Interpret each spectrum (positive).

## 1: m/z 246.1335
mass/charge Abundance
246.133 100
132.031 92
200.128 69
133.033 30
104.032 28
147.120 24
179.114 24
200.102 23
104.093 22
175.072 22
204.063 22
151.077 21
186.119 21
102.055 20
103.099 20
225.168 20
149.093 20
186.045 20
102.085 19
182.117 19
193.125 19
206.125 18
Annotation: Tentative composition C11H20NO5+. This scan alone may not settle the call. Retention time: 2.0 min.

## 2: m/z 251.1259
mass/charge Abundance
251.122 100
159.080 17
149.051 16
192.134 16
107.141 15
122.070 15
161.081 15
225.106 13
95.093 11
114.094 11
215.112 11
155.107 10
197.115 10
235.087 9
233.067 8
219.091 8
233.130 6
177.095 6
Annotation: Tentative composition C12H20NaO4+. This scan alone may not settle the call. Retention time: 2.2 min.

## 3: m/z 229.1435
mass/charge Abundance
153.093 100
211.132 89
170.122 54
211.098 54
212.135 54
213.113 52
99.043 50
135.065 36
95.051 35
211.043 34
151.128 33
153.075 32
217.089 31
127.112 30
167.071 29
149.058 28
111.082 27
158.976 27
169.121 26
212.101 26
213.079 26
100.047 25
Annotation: Ion formula C12H21O4+; adduct and structure open. This scan alone may not settle the call. Some main peaks are unassigned, so the spectrum may be mixed. Retention time: 2.4 min.

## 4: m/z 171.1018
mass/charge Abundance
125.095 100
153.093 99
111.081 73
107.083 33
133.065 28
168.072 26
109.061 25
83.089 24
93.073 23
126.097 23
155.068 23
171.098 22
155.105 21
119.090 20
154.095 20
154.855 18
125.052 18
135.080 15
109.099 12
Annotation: Likely formula C9H14O3 ([M+H]+, ion C9H15O3+). Retention time: 2.4 min.

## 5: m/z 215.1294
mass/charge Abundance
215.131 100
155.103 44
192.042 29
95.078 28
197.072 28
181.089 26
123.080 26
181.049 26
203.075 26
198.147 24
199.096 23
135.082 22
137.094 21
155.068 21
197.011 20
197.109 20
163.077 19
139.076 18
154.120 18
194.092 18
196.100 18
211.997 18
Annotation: Tentative composition C11H19O4+. This scan alone may not settle the call. Some main peaks are unassigned, so the spectrum may be mixed. Retention time: 2.3 min.

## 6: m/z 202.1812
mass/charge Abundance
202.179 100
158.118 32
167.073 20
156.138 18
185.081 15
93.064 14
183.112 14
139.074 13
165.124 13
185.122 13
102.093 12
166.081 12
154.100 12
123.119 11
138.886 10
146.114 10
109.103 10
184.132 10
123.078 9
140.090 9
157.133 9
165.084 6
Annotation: Tentative composition C11H24NO2+. This scan alone may not settle the call. Retention time: 2.1 min.

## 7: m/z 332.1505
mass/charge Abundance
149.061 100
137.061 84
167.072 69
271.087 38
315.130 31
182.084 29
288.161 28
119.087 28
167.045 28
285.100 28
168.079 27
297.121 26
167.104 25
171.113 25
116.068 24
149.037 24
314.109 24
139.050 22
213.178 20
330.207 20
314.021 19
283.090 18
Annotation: Tentative composition C18H22NO5+. This scan alone may not settle the call. (p = 0.82). Retention time: 2.1 min.
Fragment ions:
- 119.087 C9H11+
- 137.061 C8H9O2+
- 149.061 C9H9O2+
- 288.161 C17H22NO3+ (loss of CO2)

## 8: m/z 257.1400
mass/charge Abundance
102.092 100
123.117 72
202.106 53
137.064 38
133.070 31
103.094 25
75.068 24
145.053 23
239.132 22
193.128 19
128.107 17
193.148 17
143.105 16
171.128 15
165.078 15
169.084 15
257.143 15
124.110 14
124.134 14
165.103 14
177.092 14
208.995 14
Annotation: Tentative composition C13H21O5+. This scan alone may not settle the call. Some main peaks are unassigned, so the spectrum may be mixed. Retention time: 2.3 min.

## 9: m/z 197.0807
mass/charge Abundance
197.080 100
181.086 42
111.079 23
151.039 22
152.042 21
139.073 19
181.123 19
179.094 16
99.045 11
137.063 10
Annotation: Tentative composition C10H13O4+. Retention time: 2.2 min.

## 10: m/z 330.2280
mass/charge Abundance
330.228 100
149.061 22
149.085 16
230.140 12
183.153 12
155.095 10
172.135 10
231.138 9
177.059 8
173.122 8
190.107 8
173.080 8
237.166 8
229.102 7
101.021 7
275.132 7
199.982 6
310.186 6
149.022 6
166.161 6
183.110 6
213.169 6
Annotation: Tentative formulas, best first: C17H32NO5+ (score 0.37, explains 59%). Low-mass fragments fit 172.135 C9H18NO2+, 166.161 C11H20N+. Retention time: 2.4 min.

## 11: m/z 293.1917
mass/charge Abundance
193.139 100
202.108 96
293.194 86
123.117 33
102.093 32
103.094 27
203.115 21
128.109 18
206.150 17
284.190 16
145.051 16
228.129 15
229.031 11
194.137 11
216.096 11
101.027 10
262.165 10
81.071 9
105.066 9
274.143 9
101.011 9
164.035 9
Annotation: Low-mass fragments fit 123.117 C9H15+, 102.093 C5H12NO+, 81.071 C6H9+. Retention time: 2.3 min.

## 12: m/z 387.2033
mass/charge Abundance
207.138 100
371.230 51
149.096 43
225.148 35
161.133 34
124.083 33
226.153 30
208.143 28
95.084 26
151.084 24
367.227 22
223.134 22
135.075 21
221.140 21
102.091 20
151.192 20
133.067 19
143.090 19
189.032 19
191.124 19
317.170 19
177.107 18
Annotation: Ion formula C19H31O8+; adduct and structure open. This scan alone may not settle the call. Some main peaks are unassigned, so the spectrum may be mixed. Retention time: 2.4 min.

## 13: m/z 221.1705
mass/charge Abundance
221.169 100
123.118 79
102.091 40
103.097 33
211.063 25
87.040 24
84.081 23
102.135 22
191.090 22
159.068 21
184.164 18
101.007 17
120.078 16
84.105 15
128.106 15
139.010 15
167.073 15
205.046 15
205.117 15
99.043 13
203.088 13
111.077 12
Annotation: Low-mass fragments fit 103.097 C3H11N4+. Retention time: 2.1 min.

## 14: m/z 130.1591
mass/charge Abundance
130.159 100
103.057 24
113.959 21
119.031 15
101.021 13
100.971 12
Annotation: Tentative composition C8H20N+. Retention time: 1.9 min.

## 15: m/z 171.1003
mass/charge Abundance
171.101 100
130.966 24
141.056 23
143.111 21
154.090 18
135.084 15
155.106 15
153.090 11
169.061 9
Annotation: Tentative composition C9H15O3+. This scan alone may not settle the call. Retention time: 2.1 min.

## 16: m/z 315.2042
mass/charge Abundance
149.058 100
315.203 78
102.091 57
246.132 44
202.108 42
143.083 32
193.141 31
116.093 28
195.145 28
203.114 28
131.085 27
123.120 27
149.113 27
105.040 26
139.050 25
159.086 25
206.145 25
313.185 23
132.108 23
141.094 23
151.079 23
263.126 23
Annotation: Unassigned. Retention time: 2.3 min.

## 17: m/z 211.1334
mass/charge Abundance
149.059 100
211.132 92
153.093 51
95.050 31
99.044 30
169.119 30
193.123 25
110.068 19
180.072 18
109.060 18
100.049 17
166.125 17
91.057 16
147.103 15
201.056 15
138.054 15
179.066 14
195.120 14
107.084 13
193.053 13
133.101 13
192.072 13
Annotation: Tentative composition C12H19O3+. Retention time: 2.4 min.

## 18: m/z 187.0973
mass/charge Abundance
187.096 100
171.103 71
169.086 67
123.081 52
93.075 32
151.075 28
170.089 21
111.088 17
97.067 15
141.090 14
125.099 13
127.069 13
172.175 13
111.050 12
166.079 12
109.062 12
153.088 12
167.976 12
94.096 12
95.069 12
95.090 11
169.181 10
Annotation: Tentative composition C9H15O4+. Retention time: 2.4 min.

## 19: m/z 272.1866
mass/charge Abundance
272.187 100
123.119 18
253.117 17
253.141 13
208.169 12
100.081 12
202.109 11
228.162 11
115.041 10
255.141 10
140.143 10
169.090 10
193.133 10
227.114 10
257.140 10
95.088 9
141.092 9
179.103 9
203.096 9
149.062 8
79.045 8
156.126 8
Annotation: Precursor loses CH2O2 + H2O to 208.169, C5H8O4 to 140.143. Low-mass fragments fit 140.143 C9H18N+. Retention time: 2.3 min.

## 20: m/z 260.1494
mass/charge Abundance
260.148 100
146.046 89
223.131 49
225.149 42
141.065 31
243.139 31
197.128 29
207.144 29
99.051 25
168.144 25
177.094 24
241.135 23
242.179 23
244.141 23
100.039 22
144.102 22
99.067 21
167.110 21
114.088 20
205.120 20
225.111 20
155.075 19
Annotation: Tentative composition C12H22NO5+. This scan alone may not settle the call. Some main peaks are unassigned, so the spectrum may be mixed. Retention time: 2.4 min.

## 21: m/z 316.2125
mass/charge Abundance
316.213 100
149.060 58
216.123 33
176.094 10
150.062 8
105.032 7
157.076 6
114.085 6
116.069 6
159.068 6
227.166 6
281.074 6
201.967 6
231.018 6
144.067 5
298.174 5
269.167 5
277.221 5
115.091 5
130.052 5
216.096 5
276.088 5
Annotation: Tentatively COC(=O)CCC(=O)OCCN1C(C)(C)CC(O)CC1(C)C (C16H29NO5, [M+H]+). This scan alone may not settle the call. (p = 0.59). Retention time: 2.0 min.
Chance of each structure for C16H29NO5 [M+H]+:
- COC(=O)CCC(=O)OCCN1C(C)(C)CC(O)CC1(C)C, p=59%
- none of these, p=41%
Fragment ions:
- 116.069 C5H10NO2+
- 144.067 C6H10NO3+
- 149.060 C9H9O2+
- 176.094 C7H14NO4+
- 216.123 C10H18NO4+
- 227.166 C13H23O3+ (loss of C3H7NO2)
- 316.213 precursor

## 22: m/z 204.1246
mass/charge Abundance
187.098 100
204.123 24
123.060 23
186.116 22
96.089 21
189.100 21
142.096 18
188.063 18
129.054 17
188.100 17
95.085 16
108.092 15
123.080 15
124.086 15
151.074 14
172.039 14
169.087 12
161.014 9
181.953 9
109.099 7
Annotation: Likely formula C9H14O4 ([M+NH4]+, ion C9H18NO4+). This scan alone may not settle the call. (p = 0.91). Retention time: 2.4 min.
Chance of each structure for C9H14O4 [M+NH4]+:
- 5-(2-Methylpropyl)tetrahydro-2-oxo-3-furancarboxylic acid, CC(C)CC1CC(C(=O)O)C(=O)O1, p=11%
- 5-Butyltetrahydro-2-oxo-3-furancarboxylic acid, CCCCC1CC(C(=O)O)C(=O)O1, p=4%
- 3-(Carboxymethyl)-2,2-dimethylcyclobutanecarboxylic acid, CC1(C)C(CC(=O)O)CC1C(=O)O, p=3%
- 4-butyl-5-oxooxolane-2-carboxylic acid, CCCCC1CC(C(=O)O)OC1=O, p=3%
- none of these, p=79%
Fragment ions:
- 95.085 C7H11+
- 123.080 C8H11O+ (loss of CH7NO3)
- 129.054 C6H9O3+ (loss of C3H9NO)
- 151.074 C9H11O2+ (loss of 2 H2O + NH3)
- 169.087 C9H13O3+ (loss of H2O + NH3)
- 187.098 C9H15O4+ (loss of NH3)
- 204.123 precursor

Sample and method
Source: Homo sapiens
Instrument: maXis
This injection: method: reverse phase C18, positive ESI, Maxis Impact II; material: skin swab, upper back; time: Week 11; clinical group: healthy
Title: Lululemon clothes study
Accession: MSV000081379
